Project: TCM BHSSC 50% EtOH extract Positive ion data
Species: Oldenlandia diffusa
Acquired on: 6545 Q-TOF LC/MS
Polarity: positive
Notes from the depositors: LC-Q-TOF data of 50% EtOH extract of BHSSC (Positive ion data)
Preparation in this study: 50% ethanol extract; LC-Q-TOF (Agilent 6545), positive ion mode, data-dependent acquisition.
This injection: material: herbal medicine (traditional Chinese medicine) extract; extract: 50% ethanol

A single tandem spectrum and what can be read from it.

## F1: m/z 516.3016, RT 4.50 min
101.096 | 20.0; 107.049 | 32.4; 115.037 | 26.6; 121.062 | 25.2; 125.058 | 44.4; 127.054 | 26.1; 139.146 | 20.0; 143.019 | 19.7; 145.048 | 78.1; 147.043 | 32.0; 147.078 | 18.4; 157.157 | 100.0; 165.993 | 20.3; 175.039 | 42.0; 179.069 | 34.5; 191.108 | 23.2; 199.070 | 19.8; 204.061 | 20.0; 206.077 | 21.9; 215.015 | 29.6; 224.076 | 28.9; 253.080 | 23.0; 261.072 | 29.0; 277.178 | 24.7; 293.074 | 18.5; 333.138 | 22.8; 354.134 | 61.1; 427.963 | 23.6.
Fragments with one fitting formula: 139.146 C10H19+, 127.054 C10H7+. Formula: undetermined. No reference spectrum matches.
